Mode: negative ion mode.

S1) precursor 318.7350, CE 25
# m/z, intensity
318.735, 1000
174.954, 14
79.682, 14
Likely inorganic or metal-containing ion. This scan alone may not settle the call. Elutes at 7.8 min.

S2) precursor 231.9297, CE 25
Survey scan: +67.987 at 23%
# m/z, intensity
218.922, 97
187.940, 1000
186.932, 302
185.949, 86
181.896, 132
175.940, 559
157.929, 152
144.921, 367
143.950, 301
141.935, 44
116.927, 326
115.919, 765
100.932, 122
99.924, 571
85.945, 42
Likely inorganic or metal-containing ion. Elutes at 7.9 min.

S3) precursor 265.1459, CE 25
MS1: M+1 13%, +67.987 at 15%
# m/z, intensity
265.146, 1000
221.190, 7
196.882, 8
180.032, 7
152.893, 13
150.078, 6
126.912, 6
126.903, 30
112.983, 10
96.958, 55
Likely inorganic or metal-containing ion. Elutes at 7.9 min.

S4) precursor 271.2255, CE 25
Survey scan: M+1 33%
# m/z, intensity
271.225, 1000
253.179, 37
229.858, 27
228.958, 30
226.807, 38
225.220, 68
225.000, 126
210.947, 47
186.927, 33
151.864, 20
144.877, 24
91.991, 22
Composition C16H31O3-; not identified further. This scan alone may not settle the call. Elutes at 7.9 min.

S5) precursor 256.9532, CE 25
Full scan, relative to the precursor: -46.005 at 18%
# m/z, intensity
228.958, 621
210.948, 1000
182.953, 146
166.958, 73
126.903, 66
Likely inorganic or metal-containing ion. Elutes at 8.1 min.

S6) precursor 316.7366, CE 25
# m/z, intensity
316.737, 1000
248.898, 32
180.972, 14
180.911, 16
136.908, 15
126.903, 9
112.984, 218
Likely inorganic or metal-containing ion. Elutes at 8.1 min.

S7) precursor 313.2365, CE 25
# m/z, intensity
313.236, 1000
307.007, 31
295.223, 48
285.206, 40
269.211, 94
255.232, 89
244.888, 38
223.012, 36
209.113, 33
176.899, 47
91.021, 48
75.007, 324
Tentative composition C18H33O4-. Elutes at 8.1 min.

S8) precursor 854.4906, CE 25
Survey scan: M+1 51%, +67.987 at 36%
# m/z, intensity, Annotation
794.529, 60, 
793.542, 62, 
786.503, 687, C45H73NO8P-
476.275, 154, 
327.231, 1000, C22H31O2-
306.240, 49, C17H33NNaO2-
305.238, 80, 
304.235, 146, 
303.232, 70, 
283.241, 385, C21H31-
281.241, 61, 
280.234, 75, 
279.231, 682, C18H31O2-
196.036, 51, C10H7NNaO2-
110.929, 55, 
96.958, 114, 
Likely the lipid PE 40:8 (C45H74NO8P, [M-H+HCOONa]-). Another ion of the same compound would help confirm this. Elutes at 8.2 min.

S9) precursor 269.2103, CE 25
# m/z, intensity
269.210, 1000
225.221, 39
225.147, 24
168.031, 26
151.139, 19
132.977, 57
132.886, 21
Composition C16H29O3-; not identified further. This scan alone may not settle the call. Elutes at 8.2 min.

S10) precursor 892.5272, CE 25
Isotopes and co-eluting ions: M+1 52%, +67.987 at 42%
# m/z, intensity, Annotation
112.984, 1000, C2H2NaO4-
Tentative composition C46H80NNaO12P-. Another ion of the same compound would help confirm this. Elutes at 8.2 min.

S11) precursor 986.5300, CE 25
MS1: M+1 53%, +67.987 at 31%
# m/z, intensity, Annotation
180.971, 50, 
112.984, 1000, C2H2NaO4-
Tentative composition C51H82NNaO14P-. Another ion of the same compound would help confirm this. Elutes at 8.2 min.

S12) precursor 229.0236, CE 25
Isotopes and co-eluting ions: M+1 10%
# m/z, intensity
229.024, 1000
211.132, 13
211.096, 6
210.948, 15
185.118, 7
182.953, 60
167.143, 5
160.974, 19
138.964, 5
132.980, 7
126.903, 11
Likely inorganic or metal-containing ion. Elutes at 8.2 min.

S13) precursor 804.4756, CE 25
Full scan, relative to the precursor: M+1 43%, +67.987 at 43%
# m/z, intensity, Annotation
804.476, 73, C42H72NNaO10P- precursor
736.489, 399, C41H71NO8P-
450.258, 104, 
303.231, 1000, C20H31O2-
259.241, 52, C19H31-
253.216, 353, C16H29O2-
Likely the lipid PE 36:5 (C41H72NO8P, [M-H+HCOONa]-). Another ion of the same compound would help confirm this. Elutes at 8.2 min.

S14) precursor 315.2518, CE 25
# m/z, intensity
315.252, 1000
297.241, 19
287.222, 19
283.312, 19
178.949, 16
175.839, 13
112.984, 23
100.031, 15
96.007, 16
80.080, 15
Composition C18H35O4-; not identified further. This scan alone may not settle the call. Elutes at 8.3 min.

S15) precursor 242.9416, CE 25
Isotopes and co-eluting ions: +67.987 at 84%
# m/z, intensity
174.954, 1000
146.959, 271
Likely inorganic or metal-containing ion. This scan alone may not settle the call. Elutes at 8.3 min.

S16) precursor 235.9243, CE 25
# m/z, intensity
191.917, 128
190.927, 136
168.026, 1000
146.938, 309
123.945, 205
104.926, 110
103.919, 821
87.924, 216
Likely inorganic or metal-containing ion. Elutes at 8.3 min.

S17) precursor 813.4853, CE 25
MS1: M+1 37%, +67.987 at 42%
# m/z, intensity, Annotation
745.499, 909, C40H74O10P-
483.268, 50, 
279.231, 1000, C18H31O2-
255.231, 302, C16H31O2-
152.994, 64, 
Tentative composition C41H75NaO12P-. Elutes at 8.3 min.

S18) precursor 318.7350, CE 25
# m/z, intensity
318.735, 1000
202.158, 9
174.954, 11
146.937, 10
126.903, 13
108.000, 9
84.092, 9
Likely inorganic or metal-containing ion. This scan alone may not settle the call. Elutes at 8.3 min.

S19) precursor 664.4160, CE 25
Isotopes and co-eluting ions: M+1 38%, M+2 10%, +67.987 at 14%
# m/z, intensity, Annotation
664.417, 323, C33H63NO10P- precursor
605.336, 72, 
480.307, 92, C23H47NO7P-
255.231, 708, C16H31O2-
201.111, 1000, C10H17O4-
125.095, 497, C8H13O-
C33H63NO10P-; most likely C33H64NO10P as [M-H]-. No structure assigned. Elutes at 8.3 min.

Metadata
Organism or sample type: Mus musculus
MS platform: Thermo Q Exactive Plus Orbitrap
Method: negative mode, reversed phase C18
Genotype: LBP overexpression knock-in (LBP KI/KI)
Treatment: normal diet
Time: 16 weeks
Material: liver
Run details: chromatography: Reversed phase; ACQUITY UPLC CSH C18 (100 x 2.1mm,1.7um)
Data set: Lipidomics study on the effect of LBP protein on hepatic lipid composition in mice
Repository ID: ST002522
